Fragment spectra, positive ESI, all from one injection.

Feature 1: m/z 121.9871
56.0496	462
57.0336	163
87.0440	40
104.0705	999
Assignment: No confident formula. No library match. Elutes at 147 s.

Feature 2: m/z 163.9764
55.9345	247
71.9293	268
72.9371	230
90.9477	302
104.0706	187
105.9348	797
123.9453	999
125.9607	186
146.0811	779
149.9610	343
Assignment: Reads as inorganic or metal-containing ion. Estimated probability 0.80. Elutes at 144 s.

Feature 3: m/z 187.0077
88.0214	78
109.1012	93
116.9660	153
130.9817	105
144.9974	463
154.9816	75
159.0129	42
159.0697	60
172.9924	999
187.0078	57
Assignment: Mass differences fit C2H2O to 144.9974. No confident formula. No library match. Elutes at 145 s.

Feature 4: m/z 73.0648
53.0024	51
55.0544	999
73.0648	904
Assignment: Likely formula C4H8O ([M+H]+, ion C4H9O+). Class: Organooxygen compounds. Estimated probability 0.95. Elutes at 148 s.
Peak assignments: 73.0648: precursor; 55.0544: C4H7+
Structure candidates for C4H8O [M+H]+, most likely first: Butanone, CCC(C)=O 0.47; 2-methylpropanal, CC(C)C=O 0.11; other 0.42

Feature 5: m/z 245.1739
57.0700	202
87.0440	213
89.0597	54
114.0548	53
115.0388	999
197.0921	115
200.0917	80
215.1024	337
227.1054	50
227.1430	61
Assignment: Tentative composition C13H25O4+. Estimated probability 0.64. Elutes at 150 s.
Peak assignments: 115.0388: C5H7O3+; 89.0597: C4H9O2+; 87.0440: C4H7O2+; 57.0700: C4H9+

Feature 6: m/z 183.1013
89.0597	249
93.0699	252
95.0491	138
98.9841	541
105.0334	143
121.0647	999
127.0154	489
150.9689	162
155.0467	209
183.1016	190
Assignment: Likely formula C10H14O3 ([M+H]+, ion C10H15O3+). Estimated probability 0.85. Elutes at 151 s.
Peak assignments: 183.1016: precursor; 121.0647: C8H9O+; 105.0334: C7H5O+; 95.0491: C6H7O+; 93.0699: C7H9+; 89.0597: C4H9O2+
Structure candidates for C10H14O3 [M+H]+, most likely first: 2-(2-phenoxyethoxy)ethanol, OCCOCCOc1ccccc1 0.23; other 0.77

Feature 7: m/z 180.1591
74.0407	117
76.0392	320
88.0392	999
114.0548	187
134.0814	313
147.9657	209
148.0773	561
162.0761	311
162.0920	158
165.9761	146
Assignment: Tentative composition C8H22NO3+. This ion alone may not settle the call. Elutes at 143 s.

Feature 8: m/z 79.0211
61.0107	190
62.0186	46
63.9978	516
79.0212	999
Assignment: Dimethyl sulfoxide, C[S+](C)[O-]; C2H6OS, [M+H]+. No standard was run. Estimated probability 0.90. Elutes at 150 s.
Peak assignments: 79.0212: precursor; 61.0107: C2H5S+
Structure candidates for C2H6OS [M+H]+, most likely first: Dimethyl sulfoxide, C[S+](C)[O-] 0.90; other 0.10

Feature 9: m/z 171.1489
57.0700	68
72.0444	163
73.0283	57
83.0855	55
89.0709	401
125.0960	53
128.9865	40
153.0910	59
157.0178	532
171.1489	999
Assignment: Tentative composition C9H19N2O+. Estimated probability 0.81. Elutes at 145 s.
Peak assignments: 171.1489: precursor; 125.0960: C8H13O+; 89.0709: C3H9N2O+; 83.0855: C6H11+; 72.0444: C3H6NO+; 57.0700: C4H9+

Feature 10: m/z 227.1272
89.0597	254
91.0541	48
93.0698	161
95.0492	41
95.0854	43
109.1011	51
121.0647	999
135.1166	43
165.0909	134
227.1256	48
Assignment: Likely formula C12H18O4 ([M+H]+, ion C12H19O4+). Estimated probability 0.81. Elutes at 146 s.
Peak assignments: 227.1256: precursor; 165.0909: C10H13O2+; 135.1166: C10H15+; 121.0647: C8H9O+; 109.1011: C8H13+; 95.0854: C7H11+; 95.0492: C6H7O+; 93.0698: C7H9+; 91.0541: C7H7+; 89.0597: C4H9O2+
Structure candidates for C12H18O4 [M+H]+, most likely first: 2-[2-(2-phenoxyethoxy)ethoxy]ethanol, OCCOCCOCCOc1ccccc1 0.43; other 0.57

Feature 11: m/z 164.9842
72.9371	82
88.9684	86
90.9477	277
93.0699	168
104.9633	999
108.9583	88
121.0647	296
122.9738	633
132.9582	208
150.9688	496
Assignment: Reads as iron adduct ion (FeC3H9O4+). Estimated probability 0.97. Elutes at 151 s.

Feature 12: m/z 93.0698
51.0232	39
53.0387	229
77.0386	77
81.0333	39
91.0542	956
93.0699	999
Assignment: Composition C7H9+; not identified further. Elutes at 148 s.

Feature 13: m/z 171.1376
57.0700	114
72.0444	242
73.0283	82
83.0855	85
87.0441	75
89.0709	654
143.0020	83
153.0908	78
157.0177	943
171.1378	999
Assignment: Likely formula C10H18O2 ([M+H]+, ion C10H19O2+). Elutes at 145 s.

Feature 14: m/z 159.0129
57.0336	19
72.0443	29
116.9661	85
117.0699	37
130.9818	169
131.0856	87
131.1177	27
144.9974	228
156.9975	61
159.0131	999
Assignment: Mass differences fit C2H4 to 130.9818, C3H6 to 116.9661. Low-mass fragments fit 57.0336 C3H5O+. No confident formula. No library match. Elutes at 144 s.

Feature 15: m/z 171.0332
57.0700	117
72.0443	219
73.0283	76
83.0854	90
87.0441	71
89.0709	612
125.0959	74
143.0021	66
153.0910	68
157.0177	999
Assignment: Reads as calcium adduct ion (CaC6H11O3+). Estimated probability 0.57. Elutes at 149 s.

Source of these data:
Mass spectrometer: Q Exactive HF
Method: LC-HRMS Q Exactive HF, positive mode
Setting: river, Luxembourg monitoring
Extract: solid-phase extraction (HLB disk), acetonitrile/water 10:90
Material: river surface water
Project: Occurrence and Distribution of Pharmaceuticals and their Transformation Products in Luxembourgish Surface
